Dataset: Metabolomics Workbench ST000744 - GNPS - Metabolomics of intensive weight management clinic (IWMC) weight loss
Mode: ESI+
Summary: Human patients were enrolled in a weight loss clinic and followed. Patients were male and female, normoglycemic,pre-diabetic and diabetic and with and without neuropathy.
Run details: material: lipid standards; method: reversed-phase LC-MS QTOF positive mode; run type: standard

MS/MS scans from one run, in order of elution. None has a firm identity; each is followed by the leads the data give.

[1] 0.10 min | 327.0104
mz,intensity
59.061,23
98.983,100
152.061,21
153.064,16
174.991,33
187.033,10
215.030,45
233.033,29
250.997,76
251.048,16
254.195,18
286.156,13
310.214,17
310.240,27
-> Tentative composition C9H19Cl3O4P+. This scan alone may not settle the call.

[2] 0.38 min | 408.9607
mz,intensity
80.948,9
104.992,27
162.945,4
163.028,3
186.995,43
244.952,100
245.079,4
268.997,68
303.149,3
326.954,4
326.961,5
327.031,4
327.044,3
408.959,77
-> Probably not a sample metabolite as such: salt cluster ion, C8H12O8ClNa6+. Confidence 0.92.

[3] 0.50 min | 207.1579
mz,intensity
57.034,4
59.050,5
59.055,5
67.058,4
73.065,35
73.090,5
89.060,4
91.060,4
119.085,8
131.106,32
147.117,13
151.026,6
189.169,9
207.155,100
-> Small ions: 89.060 C4H9O2+, 59.050 C3H7O+.

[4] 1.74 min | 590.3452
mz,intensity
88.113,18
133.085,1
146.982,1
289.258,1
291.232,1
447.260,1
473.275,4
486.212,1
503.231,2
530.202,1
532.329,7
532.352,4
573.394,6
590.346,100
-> Tentative composition C27H54NNaO9P+. Another ion of the same compound would help confirm this. Confidence 0.62.
Annotated peaks: m/z 590.346 C27H54NNaO9P+ (precursor); m/z 291.232 C19H31O2+; m/z 146.982 C2H5NaO4P+; m/z 133.085 C6H13O3+; m/z 88.113 C5H14N+

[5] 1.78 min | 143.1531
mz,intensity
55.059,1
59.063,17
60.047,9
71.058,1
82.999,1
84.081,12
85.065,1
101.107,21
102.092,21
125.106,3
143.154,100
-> C8H19N2+; most likely C8H18N2 as [M+H]+. No structure assigned.

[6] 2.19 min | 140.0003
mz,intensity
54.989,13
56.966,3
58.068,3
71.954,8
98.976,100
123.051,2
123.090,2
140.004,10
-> Likely inorganic or metal-containing ion. Confidence 0.80.

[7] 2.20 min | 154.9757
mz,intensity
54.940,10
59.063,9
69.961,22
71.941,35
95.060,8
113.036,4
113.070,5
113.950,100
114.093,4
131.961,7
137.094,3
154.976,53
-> Likely inorganic or metal-containing ion. Confidence 0.80.

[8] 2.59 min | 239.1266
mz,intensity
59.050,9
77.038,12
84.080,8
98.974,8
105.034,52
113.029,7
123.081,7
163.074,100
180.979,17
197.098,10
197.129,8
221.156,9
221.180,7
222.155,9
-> Tentative formulas, best first: C13H19O4+ 0.25. Small ions: 123.081 C8H11O+, 84.080 C5H10N+, 59.050 C3H7O+.

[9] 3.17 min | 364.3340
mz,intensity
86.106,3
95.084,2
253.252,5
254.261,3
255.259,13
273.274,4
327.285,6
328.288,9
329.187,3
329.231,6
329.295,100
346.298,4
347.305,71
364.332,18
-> Tentative formulas, best first: C22H42N3O+ 0.85. Top candidate: [M+H]+ of C22H41N3O. Assuming C22H42N3O+: fragment formulas: 347.305 C22H39N2O+, 329.295 C22H37N2+, 253.252 C17H33O+. Losses from the precursor: NH3 to 347.305, H2O + NH3 to 329.295.

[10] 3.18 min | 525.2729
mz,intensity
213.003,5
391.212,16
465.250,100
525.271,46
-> Tentative formulas, best first: C24H47O8P2+ 0.08. Losses from the precursor: C2H4O2 to 465.250.

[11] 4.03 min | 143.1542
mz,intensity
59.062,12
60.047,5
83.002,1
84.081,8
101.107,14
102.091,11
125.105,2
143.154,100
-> C8H19N2+; most likely C8H18N2 as [M+H]+. No structure assigned.

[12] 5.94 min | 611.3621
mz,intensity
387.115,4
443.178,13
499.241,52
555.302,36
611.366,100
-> Tentative composition C40H52O3P+. Likely class: Benzene and substituted derivatives. Confidence 0.66.
Annotated peaks: m/z 611.366 C40H52O3P+ (precursor); m/z 555.302 C36H44O3P+ (C4H8 lost); m/z 499.241 C32H36O3P+; m/z 443.178 C28H28O3P+; m/z 387.115 C24H20O3P+
Possible structures for C40H51O3P [M+H]+ (probability): CC(C)(C)c1ccc(OP(Oc2ccc(-c3ccccc3)cc2)Oc2ccc(C(C)(C)C)cc2C(C)(C)C)c(C(C)(C)C)c1 (in silico) 0.10; not listed 0.90

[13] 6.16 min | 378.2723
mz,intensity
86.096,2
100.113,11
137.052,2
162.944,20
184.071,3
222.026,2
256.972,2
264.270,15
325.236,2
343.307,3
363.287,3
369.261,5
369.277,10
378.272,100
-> Small ions: 100.113 C6H14N+, 86.096 C5H12N+.

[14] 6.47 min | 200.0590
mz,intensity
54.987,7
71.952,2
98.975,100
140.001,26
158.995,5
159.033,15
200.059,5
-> Probably not a sample metabolite as such: calcium adduct ion, CaC7H14NO3+. Confidence 0.58.

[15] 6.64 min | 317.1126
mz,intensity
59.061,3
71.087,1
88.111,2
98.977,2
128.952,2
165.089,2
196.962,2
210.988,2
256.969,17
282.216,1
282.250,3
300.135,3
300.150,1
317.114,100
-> Small ions: 88.111 C5H14N+, 71.087 C5H11+, 59.061 C2H7N2+.

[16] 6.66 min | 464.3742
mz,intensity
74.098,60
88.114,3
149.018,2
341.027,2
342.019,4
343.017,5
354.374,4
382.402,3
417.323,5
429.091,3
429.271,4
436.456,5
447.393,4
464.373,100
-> Tentative formulas, best first: C28H50NO4+ 0.22. Small ions: 74.098 C4H12N+.

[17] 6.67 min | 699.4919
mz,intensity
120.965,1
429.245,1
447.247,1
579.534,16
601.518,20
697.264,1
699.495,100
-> C37H73NaO8P+; most likely C37H73O8P as [M+Na]+. No structure assigned. Likely class: Glycerophospholipids. Confidence 0.80.
Annotated peaks: m/z 699.495 C37H73NaO8P+ (precursor); m/z 601.518 C37H70NaO4+ (H3PO4 lost); m/z 579.534 C35H72NaO4+

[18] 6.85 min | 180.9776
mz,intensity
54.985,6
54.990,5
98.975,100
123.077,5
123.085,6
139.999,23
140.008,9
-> Likely inorganic or metal-containing ion. Confidence 0.80.

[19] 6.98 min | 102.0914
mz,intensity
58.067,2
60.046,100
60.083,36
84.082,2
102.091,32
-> Tentative composition C5H12NO+.

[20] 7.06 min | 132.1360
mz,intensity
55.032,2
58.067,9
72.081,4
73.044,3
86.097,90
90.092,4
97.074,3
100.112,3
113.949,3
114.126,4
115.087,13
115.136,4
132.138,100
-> Small ions: 86.097 C5H12N+.

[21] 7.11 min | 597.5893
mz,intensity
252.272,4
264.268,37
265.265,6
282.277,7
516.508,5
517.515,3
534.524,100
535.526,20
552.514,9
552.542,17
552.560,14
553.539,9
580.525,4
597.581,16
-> Likely the lipid Cer 37:1;O2 (C37H73NO3, [M+NH4]+). Confidence 0.75.
Annotated peaks: m/z 534.524 C35H68NO2+ (C2H9NO lost); m/z 516.508 C35H66NO+ (C2H11NO2 lost); m/z 282.277 C18H36NO+; m/z 265.265 C17H33N2+; m/z 264.268 C18H34N+

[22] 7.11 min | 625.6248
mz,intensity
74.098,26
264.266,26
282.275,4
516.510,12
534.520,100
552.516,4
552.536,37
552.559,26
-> Tentative formulas, best first: C39H81N2O3+ 0.14.

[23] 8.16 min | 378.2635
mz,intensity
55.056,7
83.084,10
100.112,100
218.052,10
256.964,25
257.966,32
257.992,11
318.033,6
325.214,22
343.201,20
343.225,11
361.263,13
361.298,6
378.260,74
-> Tentative composition C22H36NO4+. Confidence 0.74.
Annotated peaks: m/z 378.260 C22H36NO4+ (precursor); m/z 343.225 C22H31O3+ (H2O + NH3 lost); m/z 325.214 C22H29O2+ (2 H2O + NH3 lost); m/z 100.112 C6H14N+

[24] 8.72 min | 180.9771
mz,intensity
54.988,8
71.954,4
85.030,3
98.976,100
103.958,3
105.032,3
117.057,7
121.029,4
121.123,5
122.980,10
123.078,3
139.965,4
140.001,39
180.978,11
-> Likely inorganic or metal-containing ion. Confidence 0.80.

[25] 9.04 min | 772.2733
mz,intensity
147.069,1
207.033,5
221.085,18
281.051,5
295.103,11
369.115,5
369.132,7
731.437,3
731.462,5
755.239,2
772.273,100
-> Likely siloxane background ion. Confidence 0.95.

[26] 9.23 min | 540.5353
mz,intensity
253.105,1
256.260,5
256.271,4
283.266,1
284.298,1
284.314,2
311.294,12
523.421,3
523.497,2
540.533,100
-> Tentative composition C34H70NO3+.

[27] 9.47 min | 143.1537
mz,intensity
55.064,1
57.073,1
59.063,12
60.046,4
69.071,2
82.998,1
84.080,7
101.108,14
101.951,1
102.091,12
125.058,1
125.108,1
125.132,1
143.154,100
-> C8H19N2+; most likely C8H18N2 as [M+H]+. No structure assigned.

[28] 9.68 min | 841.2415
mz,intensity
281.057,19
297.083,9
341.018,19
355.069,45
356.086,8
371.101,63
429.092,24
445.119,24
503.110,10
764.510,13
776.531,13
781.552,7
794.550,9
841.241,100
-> Likely siloxane background ion. Confidence 0.95.

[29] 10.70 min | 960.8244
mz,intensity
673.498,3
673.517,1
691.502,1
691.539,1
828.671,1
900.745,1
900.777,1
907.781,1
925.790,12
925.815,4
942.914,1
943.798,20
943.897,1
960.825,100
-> Losses from the precursor: NH3 to 943.798, H2O + NH3 to 925.790.
